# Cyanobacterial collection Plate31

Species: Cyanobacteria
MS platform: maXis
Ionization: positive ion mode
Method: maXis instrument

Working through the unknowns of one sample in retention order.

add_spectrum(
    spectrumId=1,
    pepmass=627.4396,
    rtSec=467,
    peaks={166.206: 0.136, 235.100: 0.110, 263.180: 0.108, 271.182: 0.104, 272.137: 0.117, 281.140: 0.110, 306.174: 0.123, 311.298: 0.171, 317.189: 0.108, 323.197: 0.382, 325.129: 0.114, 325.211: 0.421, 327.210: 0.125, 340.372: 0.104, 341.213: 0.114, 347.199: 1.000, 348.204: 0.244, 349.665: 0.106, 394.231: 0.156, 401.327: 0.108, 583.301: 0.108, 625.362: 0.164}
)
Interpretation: Ion formula C40H60NaO4+; adduct and structure open. This scan alone may not settle the call. Confidence 0.91.
Chance of each structure for C20H30O2 [2M+Na]+: Methyltestosterone, CC12CCC(=O)C=C1CCC1C2CCC2(C)C1CCC2(C)O (30%) | C=C1CCC=C(C)CCC2=C(C(C)C)C(=O)CC2(C)CC1O (6%) | CC1=CC(=O)C23OC2(C)CCC3C2(C)CCC(C(C)C)C2C1 (3%) | CC1=CC(=O)C2C(CCC3C(C)(C)CCCC23C)C1C1CO1 (3%) | CC1=CCC2(C)CC(=O)C(=C(C)C)C2CCC(C)C(=O)CC1 (3%) | none of these (55%)
Fragment ions: 341.213 = C22H29O3+ | 325.211 = C20H30NaO2+ | 323.197 = C20H28NaO2+ | 311.298 = C20H39O2+

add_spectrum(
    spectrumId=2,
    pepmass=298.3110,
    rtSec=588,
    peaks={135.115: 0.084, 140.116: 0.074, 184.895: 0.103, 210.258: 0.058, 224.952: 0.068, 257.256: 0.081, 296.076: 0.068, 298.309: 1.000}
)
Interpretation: Tentative composition C19H40NO+.

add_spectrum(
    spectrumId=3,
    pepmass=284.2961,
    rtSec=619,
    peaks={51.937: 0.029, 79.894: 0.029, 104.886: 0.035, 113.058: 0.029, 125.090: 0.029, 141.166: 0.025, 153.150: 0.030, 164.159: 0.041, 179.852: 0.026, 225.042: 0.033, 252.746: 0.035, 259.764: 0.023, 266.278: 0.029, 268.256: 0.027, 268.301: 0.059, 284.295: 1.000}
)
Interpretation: Tentative composition C18H38NO+. This scan alone may not settle the call.

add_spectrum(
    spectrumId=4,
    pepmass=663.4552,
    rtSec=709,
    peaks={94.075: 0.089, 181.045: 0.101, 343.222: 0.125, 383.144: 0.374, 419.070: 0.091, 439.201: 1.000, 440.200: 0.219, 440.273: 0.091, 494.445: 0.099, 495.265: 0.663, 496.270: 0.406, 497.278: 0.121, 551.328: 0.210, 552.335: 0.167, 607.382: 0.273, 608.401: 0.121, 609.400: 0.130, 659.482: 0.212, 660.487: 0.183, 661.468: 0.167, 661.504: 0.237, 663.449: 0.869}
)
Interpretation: C42H64O4P+; most likely C42H63O4P as [M+H]+. No structure assigned. Confidence 0.71.
Chance of each structure for C42H63O4P [M+H]+: Tris(2,4-di-tert-butylphenyl)phosphate, CC(C)(C)c1ccc(OP(=O)(Oc2ccc(C(C)(C)C)cc2C(C)(C)C)Oc2ccc(C(C)(C)C)cc2C(C)(C)C)c(C(C)(C)C)c1 (21%) | tris(2,6-ditert-butylphenyl) phosphate, CC(C)(C)c1cccc(C(C)(C)C)c1OP(=O)(Oc1c(C(C)(C)C)cccc1C(C)(C)C)Oc1c(C(C)(C)C)cccc1C(C)(C)C (5%) | none of these (74%)
Fragment ions: 663.449 = C42H64O4P+ (precursor) | 551.328 = C34H48O4P+ | 497.278 = C30H42O4P+ | 495.265 = C30H40O4P+ | 439.201 = C26H32O4P+ | 383.144 = C22H24O4P+

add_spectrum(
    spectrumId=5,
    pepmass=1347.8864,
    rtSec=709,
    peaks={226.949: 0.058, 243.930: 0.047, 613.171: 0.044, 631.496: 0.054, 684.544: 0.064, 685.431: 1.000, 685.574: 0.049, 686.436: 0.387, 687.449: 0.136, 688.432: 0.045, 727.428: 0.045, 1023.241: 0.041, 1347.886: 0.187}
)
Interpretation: Tentative composition C84H126NaO8P2+. Another ion of the same compound would help confirm this. Much of the strong signal is not assigned to this ion.

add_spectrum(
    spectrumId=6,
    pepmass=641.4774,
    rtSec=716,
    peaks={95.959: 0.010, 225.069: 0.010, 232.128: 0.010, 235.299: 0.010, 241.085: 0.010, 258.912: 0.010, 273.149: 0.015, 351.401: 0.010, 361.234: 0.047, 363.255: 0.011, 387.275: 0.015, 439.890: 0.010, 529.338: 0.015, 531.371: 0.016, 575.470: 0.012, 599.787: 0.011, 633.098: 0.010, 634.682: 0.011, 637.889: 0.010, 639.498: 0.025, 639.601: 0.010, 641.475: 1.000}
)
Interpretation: Tentative composition C40H65O6+. This scan alone may not settle the call.
